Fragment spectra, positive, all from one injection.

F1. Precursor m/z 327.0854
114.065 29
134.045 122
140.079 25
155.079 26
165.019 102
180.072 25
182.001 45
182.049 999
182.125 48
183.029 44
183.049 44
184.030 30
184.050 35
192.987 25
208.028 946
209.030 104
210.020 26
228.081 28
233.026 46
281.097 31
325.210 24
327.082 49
Likely formula C11H14N6O4S ([M+H]+, ion C11H15N6O4S+). tR 166 s.
Chance of each structure for C11H14N6O4S [M+H]+: CSc1nc(NC(=O)NC(C(=O)O)C(C)O)c2[nH]cnc2n1 (0.50); other (0.50)
Peak assignments: m/z 327.082 C11H15N6O4S+ precursor; m/z 208.028 C7H6N5OS+; m/z 182.049 C6H8N5S+; m/z 182.001 C6H4N3O2S+

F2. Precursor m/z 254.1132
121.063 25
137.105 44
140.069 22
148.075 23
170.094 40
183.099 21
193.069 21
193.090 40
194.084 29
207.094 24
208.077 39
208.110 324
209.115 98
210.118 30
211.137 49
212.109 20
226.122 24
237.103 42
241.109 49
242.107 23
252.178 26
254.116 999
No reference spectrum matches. Candidate ion formulas, none certain: C9H21NO5P+ (42% of fragment height). tR 162 s.

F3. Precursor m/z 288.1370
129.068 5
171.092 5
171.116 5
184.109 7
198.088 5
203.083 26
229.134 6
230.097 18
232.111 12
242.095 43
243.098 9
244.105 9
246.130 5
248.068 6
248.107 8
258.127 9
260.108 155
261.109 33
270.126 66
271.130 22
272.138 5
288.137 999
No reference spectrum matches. No confident formula. Mass differences fit H2O to 270.126, C2H6O to 242.095. tR 236 s.

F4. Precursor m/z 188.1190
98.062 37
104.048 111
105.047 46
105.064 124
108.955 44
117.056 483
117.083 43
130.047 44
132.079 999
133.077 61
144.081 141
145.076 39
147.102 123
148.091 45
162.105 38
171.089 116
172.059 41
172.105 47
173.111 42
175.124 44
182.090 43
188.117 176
Tentative composition C11H14N3+. This scan alone may not settle the call. tR 178 s.
Peak assignments: m/z 188.117 C11H14N3+ precursor; m/z 171.089 C11H11N2+ (loss of NH3); m/z 132.079 C9H10N+ (loss of C2H4N2); m/z 104.048 C7H6N+ (loss of C4H8N2)

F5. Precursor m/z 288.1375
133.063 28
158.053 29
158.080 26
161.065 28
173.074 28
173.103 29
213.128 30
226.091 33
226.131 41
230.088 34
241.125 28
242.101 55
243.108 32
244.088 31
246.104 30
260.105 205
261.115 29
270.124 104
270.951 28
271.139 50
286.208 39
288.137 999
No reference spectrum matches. Candidate ion formulas, none certain: C20H18NO+ (36% of fragment height). Top candidate: [M+H]+ of C20H17NO. Under C20H18NO+: peaks explained: 270.124 C20H16N+, 260.105 C18H14NO+, 133.063 C9H9O+. Mass differences fit C2H4 to 260.105. tR 218 s.

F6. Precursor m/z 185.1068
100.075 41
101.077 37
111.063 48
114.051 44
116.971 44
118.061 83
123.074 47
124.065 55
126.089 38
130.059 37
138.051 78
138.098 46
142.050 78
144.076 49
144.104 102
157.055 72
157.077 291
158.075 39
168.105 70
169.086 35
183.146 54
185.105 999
The ion is C12H13N2+. This scan alone may not settle the call. tR 106 s.

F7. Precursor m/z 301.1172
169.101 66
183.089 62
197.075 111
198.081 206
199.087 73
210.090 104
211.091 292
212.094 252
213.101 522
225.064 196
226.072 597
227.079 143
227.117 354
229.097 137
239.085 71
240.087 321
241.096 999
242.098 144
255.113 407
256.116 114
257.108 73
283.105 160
Likely formula C16H16N2O4 ([M+H]+, ion C16H17N2O4+). tR 249 s.
Peak assignments: m/z 283.105 C16H15N2O3+ (loss of H2O); m/z 255.113 C15H15N2O2+ (loss of CH2O2); m/z 241.096 C14H13N2O2+ (loss of C2H4O2); m/z 229.097 C13H13N2O2+ (loss of C3H4O2); m/z 227.117 C14H15N2O+ (loss of C2H2O3); m/z 227.079 C13H11N2O2+ (loss of C3H6O2); m/z 225.064 C13H9N2O2+ (loss of C3H8O2); m/z 213.101 C13H13N2O+ (loss of C3H4O3); m/z 210.090 C14H12NO+ (loss of C2H5NO3); m/z 183.089 C12H11N2+; m/z 169.101 C13H13+

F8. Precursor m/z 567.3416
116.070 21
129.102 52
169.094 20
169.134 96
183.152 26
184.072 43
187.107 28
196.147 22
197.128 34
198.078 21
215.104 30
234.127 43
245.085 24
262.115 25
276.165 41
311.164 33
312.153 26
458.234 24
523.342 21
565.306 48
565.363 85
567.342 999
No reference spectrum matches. No confident formula. By mass alone: 169.134 C9H17N2O+, 116.070 C5H10NO2+. tR 222 s.

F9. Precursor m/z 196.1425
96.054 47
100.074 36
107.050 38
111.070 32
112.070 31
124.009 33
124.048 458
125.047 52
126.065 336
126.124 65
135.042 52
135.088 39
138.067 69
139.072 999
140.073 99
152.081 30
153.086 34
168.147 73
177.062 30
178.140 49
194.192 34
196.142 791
Tentative composition C10H18N3O+. This scan alone may not settle the call. Some main peaks are unassigned, so the spectrum may be mixed. tR 224 s.

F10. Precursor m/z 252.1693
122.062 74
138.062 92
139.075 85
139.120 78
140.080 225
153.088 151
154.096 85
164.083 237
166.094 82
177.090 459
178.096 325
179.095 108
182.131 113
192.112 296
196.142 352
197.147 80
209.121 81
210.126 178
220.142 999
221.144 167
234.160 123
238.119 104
Likely formula C13H21N3O2 ([M+H]+, ion C13H22N3O2+). tR 202 s.
Peak assignments: m/z 234.160 C13H20N3O+ (loss of H2O); m/z 220.142 C12H18N3O+ (loss of CH4O); m/z 196.142 C10H18N3O+ (loss of C3H4O); m/z 192.112 C10H14N3O+ (loss of C3H8O); m/z 178.096 C9H12N3O+ (loss of C4H10O); m/z 177.090 C11H13O2+ (loss of C2H9N3); m/z 154.096 C7H12N3O+ (loss of C6H10O); m/z 140.080 C6H10N3O+; m/z 139.075 C8H11O2+

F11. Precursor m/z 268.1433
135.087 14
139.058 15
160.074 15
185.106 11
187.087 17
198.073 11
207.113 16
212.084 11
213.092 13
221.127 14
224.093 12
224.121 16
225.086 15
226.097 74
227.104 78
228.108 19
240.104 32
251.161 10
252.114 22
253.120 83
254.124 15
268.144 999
Likely formula C16H17N3O ([M+H]+, ion C16H18N3O+). tR 153 s.
Peak assignments: m/z 226.097 C13H12N3O+ (loss of C3H6); m/z 187.087 C11H11N2O+ (loss of C5H7N); m/z 185.106 C12H13N2+ (loss of C4H5NO); m/z 160.074 C10H10NO+

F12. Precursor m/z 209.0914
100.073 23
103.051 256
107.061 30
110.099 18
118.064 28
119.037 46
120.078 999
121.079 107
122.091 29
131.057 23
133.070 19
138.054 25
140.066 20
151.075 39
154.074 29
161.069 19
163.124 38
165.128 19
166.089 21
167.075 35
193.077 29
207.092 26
Likely formula C10H12N2O3 ([M+H]+, ion C10H13N2O3+). tR 145 s.

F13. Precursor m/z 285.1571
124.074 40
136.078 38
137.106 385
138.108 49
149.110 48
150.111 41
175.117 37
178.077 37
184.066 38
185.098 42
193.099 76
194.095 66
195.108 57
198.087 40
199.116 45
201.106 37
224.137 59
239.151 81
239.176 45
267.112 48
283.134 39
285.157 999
Likely formula C17H20N2O2 ([M+H]+, ion C17H21N2O2+). This scan alone may not settle the call. tR 186 s.
Peak assignments: m/z 285.157 C17H21N2O2+ precursor; m/z 239.151 C16H19N2+ (loss of CH2O2); m/z 194.095 C14H12N+ (loss of C3H9NO2); m/z 193.099 C15H13+ (loss of C2H8N2O2); m/z 137.106 C8H13N2+; m/z 124.074 C7H10NO+

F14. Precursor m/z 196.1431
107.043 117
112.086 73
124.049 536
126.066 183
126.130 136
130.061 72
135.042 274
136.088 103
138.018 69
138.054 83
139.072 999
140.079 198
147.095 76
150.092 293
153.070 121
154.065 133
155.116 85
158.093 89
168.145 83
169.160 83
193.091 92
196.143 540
Likely formula C10H17N3O ([M+H]+, ion C10H18N3O+). This scan alone may not settle the call. tR 206 s.
Chance of each structure for C10H17N3O [M+H]+: CCCCCC=C1C(=O)NC(=N)N1C (in silico) (0.14); 4-[[methyl(pentyl)amino]methylidene]-1H-imidazol-5-one, CCCCCN(C)C=C1N=CNC1=O (0.05); 2-amino-4-methyl-5-(3-methylbutyl)-1H-pyrimidin-6-one, Cc1nc(N)[nH]c(=O)c1CCC(C)C (0.03); other (0.78)
Peak assignments: m/z 196.143 C10H18N3O+ precursor; m/z 155.116 C8H15N2O+ (loss of C2H3N); m/z 150.092 C9H12NO+ (loss of CH6N2); m/z 126.066 C5H8N3O+ (loss of C5H10); m/z 124.049 C5H6N3O+ (loss of C5H12); m/z 112.086 C5H10N3+ (loss of C5H8O)

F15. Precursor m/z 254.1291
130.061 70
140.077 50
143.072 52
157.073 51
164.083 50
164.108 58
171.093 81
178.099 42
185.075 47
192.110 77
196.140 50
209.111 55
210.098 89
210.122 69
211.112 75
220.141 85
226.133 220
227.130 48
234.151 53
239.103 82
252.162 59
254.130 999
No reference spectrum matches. No confident formula. Mass differences fit CO to 226.133, H2S to 220.141. tR 218 s.

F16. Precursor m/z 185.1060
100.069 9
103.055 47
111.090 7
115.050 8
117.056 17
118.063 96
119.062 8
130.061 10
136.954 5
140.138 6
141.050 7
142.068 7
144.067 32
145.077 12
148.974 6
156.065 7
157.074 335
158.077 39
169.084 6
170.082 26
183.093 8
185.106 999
Tentative composition C12H13N2+. This scan alone may not settle the call. tR 138 s.
Peak assignments: m/z 185.106 C12H13N2+ precursor; m/z 157.074 C10H9N2+ (loss of C2H4); m/z 103.055 C8H7+ (loss of C4H6N2)

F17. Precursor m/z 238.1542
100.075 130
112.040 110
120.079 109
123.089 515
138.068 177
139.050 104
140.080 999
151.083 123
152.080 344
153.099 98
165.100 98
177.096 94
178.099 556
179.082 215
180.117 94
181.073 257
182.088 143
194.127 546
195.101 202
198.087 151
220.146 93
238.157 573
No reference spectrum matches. Candidate ion formulas, none certain: C12H20N3O2+ (60% of fragment height). Under C12H20N3O2+: assigned ions: 194.127 C10H16N3O+, 179.082 C9H11N2O2+, 165.100 C9H13N2O+, 152.080 C7H10N3O+, 140.080 C6H10N3O+, 139.050 C6H7N2O2+, 120.079 C8H10N+, 112.040 C5H6NO2+, 100.075 C5H10NO+. Mass differences fit C3H9N to 179.082. tR 157 s.

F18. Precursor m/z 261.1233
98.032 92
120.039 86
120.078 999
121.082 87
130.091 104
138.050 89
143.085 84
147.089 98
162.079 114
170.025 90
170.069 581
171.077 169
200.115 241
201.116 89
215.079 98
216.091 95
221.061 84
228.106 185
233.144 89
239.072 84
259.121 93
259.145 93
Tentative composition C14H17N2O3+. tR 154 s.
Chance of each structure for C14H16N2O3 [M+H]+: cyclo(Phe-4-Hyp), O=C1C(Cc2ccccc2)N=C(O)C2CC(O)CN12 (0.11); other (0.89)
Peak assignments: m/z 215.079 C12H11N2O2+ (loss of C2H6O); m/z 143.085 C11H11+

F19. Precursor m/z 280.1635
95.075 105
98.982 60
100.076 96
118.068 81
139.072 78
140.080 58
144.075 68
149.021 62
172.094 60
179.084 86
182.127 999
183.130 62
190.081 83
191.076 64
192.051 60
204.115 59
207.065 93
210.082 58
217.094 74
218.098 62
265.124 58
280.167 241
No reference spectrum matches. No confident formula. By mass alone: 100.076 C5H10NO+. tR 130 s.

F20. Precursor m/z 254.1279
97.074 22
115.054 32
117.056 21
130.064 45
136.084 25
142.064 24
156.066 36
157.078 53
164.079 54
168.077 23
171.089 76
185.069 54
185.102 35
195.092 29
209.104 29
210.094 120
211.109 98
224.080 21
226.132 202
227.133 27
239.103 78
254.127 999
Tentative composition C15H16N3O+. tR 231 s.
Peak assignments: m/z 254.127 C15H16N3O+ precursor; m/z 226.132 C14H16N3+ (loss of CO); m/z 224.080 C13H10N3O+ (loss of C2H6); m/z 185.069 C11H9N2O+ (loss of C4H7N); m/z 164.079 C8H10N3O+ (loss of C7H6); m/z 142.064 C10H8N+; m/z 130.064 C9H8N+; m/z 115.054 C9H7+; m/z 97.074 C5H9N2+

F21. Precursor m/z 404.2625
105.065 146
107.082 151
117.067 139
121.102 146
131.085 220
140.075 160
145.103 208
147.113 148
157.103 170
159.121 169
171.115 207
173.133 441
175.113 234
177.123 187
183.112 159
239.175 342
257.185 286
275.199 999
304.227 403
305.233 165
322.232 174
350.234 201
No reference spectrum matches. No confident formula. By mass alone: 131.085 C10H11+, 121.102 C9H13+. tR 227 s.

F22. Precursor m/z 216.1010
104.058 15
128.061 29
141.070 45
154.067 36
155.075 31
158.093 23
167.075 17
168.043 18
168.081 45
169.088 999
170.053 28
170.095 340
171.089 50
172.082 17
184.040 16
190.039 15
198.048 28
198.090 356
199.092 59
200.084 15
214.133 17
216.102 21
Likely formula C13H13NO2 ([M+H]+, ion C13H14NO2+). tR 135 s.
Peak assignments: m/z 216.102 C13H14NO2+ precursor; m/z 198.090 C13H12NO+ (loss of H2O); m/z 170.095 C12H12N+ (loss of CH2O2); m/z 168.081 C12H10N+ (loss of CH4O2); m/z 141.070 C11H9+ (loss of C2H5NO2)

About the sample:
Source given for the study: animalia
Instrument: maXis
Preparation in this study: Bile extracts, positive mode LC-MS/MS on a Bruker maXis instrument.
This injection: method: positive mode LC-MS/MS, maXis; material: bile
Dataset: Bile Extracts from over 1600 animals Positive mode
